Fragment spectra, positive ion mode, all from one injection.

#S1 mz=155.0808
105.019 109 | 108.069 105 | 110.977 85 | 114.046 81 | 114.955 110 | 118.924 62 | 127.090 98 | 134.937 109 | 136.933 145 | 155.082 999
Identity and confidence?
Best ion formula, uncertain: C7H11N2O2+. This scan alone may not settle the call. RT 31 s.

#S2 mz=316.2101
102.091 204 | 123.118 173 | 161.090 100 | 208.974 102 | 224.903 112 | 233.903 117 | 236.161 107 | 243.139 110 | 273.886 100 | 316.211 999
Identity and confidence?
Best ion formula, uncertain: C16H30NO5+. The call may need more than this one scan. RT 153 s.

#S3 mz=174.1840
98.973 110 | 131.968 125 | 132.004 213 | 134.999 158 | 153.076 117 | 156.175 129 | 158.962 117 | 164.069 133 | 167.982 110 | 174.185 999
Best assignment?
Best ion formula, uncertain: C10H24NO+. This scan alone may not settle the call. RT 264 s.

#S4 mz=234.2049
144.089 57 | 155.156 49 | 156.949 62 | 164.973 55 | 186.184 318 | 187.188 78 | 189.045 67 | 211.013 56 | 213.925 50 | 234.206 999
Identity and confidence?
Not annotated. RT 282 s.

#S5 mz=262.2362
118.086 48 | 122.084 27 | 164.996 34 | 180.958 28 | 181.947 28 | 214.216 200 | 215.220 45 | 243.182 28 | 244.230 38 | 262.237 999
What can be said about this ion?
Best ion formula, uncertain: C14H32NO3+. This scan alone may not settle the call. RT 365 s.

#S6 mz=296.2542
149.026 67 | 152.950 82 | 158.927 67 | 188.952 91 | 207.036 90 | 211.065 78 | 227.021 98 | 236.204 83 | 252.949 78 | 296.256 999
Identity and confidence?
Best ion formula, uncertain: C16H35NNaO2+. This ion alone may not settle the call. RT 423 s.

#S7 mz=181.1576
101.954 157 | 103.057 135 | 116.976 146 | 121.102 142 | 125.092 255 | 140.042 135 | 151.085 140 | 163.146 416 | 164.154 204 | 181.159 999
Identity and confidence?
The ion is C12H21O+. This scan alone may not settle the call. RT 480 s.

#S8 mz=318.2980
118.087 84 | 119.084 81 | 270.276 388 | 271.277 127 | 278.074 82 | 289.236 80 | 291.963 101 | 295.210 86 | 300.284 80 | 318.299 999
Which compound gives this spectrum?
Best ion formula, uncertain: C18H40NO3+. This scan alone may not settle the call. RT 489 s.

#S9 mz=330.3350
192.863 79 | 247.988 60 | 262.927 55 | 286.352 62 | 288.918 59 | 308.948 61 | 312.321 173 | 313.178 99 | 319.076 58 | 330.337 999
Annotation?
Best ion formula, uncertain: C20H44NO2+. This scan alone may not settle the call. RT 543 s.

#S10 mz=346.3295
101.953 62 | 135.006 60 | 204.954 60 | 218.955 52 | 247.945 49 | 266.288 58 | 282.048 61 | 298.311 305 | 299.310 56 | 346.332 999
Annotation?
Best ion formula, uncertain: C20H44NO3+. This scan alone may not settle the call. RT 550 s.

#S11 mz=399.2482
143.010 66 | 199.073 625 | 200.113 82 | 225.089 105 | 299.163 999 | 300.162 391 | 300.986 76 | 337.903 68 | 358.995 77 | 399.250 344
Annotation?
[M+H]+ of C18H39O7P, probably Tri(butoxyethyl)phosphate, CCCCOCCOP(=O)(OCCOCCCC)OCCOCCCC. Class: Organic phosphoric acids and derivatives. This scan alone may not settle the call. Confidence 0.84. RT 573 s.
Structure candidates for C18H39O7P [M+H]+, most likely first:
  0.84 Tri(butoxyethyl)phosphate, CCCCOCCOP(=O)(OCCOCCCC)OCCOCCCC
  0.03 tris[2-(2-methylpropoxy)ethyl] phosphate, CC(C)COCCOP(=O)(OCCOCC(C)C)OCCOCC(C)C
  0.13 something else
Assigned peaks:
  143.010 C2H8O5P+
  225.089 C8H18O5P+
  299.163 C12H28O6P+
  399.250 precursor

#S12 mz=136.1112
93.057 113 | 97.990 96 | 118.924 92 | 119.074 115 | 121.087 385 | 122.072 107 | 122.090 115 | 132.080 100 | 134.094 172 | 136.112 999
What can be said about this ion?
The ion is C9H14N+. This scan alone may not settle the call. RT 605 s.

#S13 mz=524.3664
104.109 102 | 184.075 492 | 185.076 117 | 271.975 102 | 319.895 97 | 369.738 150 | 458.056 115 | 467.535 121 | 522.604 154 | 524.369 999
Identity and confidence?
The ion is C26H55NO7P+. This scan alone may not settle the call. RT 608 s.

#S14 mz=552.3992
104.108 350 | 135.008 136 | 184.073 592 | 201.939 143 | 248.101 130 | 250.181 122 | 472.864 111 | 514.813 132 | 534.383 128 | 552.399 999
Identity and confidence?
The ion is C28H59NO7P+. This scan alone may not settle the call. RT 625 s.

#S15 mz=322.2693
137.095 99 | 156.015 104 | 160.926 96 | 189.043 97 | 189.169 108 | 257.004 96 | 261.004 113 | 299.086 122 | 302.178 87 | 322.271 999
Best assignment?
The ion is C18H37NNaO2+. This ion alone may not settle the call. RT 643 s.

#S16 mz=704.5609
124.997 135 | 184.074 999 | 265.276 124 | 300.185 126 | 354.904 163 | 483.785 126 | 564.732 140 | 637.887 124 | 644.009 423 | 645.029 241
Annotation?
Best ion formula, uncertain: C39H79NO7P+. Much of the strong signal is not assigned to this ion. RT 652 s.

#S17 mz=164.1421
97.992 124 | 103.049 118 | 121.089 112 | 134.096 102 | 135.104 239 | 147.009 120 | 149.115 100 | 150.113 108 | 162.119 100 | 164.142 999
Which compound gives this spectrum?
Best ion formula, uncertain: C11H18N+. This scan alone may not settle the call. RT 684 s.

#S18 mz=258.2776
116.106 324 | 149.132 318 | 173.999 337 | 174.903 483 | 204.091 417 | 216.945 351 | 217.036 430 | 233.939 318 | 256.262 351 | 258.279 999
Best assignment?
Best ion formula, uncertain: C16H36NO+. This scan alone may not settle the call. Much of the strong signal is not assigned to this ion. RT 688 s.

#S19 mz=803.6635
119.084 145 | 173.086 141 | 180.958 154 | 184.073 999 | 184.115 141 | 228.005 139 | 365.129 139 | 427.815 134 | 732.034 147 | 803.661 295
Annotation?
Best ion formula, uncertain: C45H92N2O7P+. This scan alone may not settle the call. RT 710 s.

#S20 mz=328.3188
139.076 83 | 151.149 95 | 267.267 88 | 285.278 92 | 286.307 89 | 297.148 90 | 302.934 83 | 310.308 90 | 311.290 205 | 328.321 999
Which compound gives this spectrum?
The ion is C20H42NO2+. This scan alone may not settle the call. RT 717 s.

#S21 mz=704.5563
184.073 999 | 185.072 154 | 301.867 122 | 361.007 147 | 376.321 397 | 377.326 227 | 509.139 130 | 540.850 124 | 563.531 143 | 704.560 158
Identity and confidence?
Best ion formula, uncertain: C39H79NO7P+. This scan alone may not settle the call. Confidence 0.81. RT 718 s.
Assigned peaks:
  184.073 C5H15NO4P+
  376.321 C24H42NO2+
  704.560 precursor

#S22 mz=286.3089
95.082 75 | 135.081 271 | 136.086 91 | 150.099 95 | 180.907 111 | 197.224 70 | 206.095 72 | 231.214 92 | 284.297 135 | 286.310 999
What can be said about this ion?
Best ion formula, uncertain: C18H40NO+. This scan alone may not settle the call. RT 718 s.

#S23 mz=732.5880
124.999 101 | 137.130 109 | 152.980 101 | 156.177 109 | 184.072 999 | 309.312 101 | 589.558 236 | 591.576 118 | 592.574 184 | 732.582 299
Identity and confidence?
Not annotated. RT 719 s.

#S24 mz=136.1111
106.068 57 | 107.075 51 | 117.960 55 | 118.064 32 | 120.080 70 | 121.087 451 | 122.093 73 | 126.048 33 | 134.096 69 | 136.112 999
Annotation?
The ion is C9H14N+. This scan alone may not settle the call. Confidence 0.90. RT 734 s.
Assigned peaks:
  120.080 C8H10N+ loss of CH4
  136.112 precursor

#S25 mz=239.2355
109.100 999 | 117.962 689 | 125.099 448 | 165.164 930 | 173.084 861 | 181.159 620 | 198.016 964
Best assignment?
Best ion formula, uncertain: C16H31O+. This scan alone may not settle the call. RT 742 s.

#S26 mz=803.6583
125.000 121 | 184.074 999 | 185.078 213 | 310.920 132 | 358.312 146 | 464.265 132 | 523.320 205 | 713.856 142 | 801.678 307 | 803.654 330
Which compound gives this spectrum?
Best ion formula, uncertain: C45H92N2O7P+. This scan alone may not settle the call. RT 765 s.

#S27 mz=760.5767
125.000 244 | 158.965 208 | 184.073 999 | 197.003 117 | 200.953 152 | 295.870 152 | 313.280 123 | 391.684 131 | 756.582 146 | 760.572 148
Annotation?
Probably PC 34:2, C42H80NO8P, as [M+H]+. The selected precursor is its M+2 isotope peak. Confidence 0.77. RT 768 s.

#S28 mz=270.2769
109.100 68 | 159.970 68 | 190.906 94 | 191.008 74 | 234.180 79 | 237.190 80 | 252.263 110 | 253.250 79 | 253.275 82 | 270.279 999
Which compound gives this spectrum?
Best ion formula, uncertain: C17H36NO+. This scan alone may not settle the call. RT 780 s.

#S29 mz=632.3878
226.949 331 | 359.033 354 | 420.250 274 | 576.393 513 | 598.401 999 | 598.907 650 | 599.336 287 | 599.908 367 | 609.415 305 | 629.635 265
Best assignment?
Neutral losses: H2S to 598.401. RT 782 s.

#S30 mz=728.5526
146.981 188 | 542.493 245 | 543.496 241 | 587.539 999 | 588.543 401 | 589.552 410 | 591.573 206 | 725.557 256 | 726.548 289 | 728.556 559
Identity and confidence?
Best ion formula, uncertain: C41H79NO7P+. This scan alone may not settle the call. RT 785 s.

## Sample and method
Source: Fusobacterium nucleatum
Instrument: maXis
Material: biofilm extract
Title: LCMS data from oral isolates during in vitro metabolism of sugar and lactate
